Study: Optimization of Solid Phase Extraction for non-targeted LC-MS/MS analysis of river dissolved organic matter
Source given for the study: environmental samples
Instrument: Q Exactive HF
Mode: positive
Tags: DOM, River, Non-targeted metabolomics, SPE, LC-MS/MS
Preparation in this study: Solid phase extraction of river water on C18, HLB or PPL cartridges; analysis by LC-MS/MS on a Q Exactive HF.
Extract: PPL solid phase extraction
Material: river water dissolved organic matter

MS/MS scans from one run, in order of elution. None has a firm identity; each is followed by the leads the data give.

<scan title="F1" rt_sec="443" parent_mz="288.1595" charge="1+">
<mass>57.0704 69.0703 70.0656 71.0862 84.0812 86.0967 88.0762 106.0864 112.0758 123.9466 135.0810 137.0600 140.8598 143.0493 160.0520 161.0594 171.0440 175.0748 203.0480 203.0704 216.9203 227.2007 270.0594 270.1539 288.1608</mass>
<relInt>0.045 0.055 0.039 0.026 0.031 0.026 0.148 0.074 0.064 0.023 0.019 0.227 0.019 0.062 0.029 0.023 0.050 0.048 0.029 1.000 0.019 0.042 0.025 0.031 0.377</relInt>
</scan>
[M+H]+ of C17H21NO3; best candidate, uncertain: Feruperin, COc1cc(C=CC=CC(=O)N2CCCCC2)ccc1O. Class: Phenols.
Candidates for C17H21NO3 [M+H]+, with the chance of each: Feruperin, COc1cc(C=CC=CC(=O)N2CCCCC2)ccc1O (60%); COc1ccc(C=CC=CC(=O)N2CCCCC2)cc1O (in silico) (3%); something else (37%)
Fragment ions: m/z 57.0704 C4H9+; m/z 69.0703 C5H9+; m/z 88.0762 C4H10NO+; m/z 106.0864 C4H12NO2+ loss of C13H10O; m/z 112.0758 C6H10NO+ loss of C11H12O2; m/z 137.0600 C8H9O2+ loss of C9H13NO; m/z 143.0493 C10H7O+ loss of C7H15NO2; m/z 171.0440 C11H7O2+ loss of C6H15NO; m/z 175.0748 C11H11O2+ loss of C6H11NO; m/z 203.0704 C12H11O3+ loss of C5H11N; m/z 288.1608 C17H22NO3+ (precursor)

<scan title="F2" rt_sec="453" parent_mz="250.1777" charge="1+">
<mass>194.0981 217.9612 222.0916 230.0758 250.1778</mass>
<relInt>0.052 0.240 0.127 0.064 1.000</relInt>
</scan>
Composition C13H25NNaO2+; not identified further. This ion alone may not settle the call.

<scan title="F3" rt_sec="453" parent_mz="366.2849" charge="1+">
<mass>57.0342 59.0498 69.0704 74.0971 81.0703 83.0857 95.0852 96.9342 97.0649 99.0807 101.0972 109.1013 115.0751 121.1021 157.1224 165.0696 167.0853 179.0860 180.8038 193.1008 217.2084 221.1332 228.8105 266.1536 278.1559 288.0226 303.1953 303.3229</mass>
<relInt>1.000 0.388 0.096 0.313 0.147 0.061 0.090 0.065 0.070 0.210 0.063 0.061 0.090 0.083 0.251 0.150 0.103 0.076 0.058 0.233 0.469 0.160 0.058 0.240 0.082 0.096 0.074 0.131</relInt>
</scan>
Tentative composition C18H40NO6+.
Fragment ions: m/z 57.0342 C3H5O+; m/z 59.0498 C3H7O+; m/z 69.0704 C5H9+; m/z 74.0971 C4H12N+; m/z 81.0703 C6H9+; m/z 83.0857 C6H11+; m/z 95.0852 C7H11+; m/z 97.0649 C6H9O+; m/z 99.0807 C6H11O+; m/z 101.0972 C6H13O+; m/z 109.1013 C8H13+; m/z 115.0751 C6H11O2+; m/z 121.1021 C9H13+; m/z 157.1224 C9H17O2+
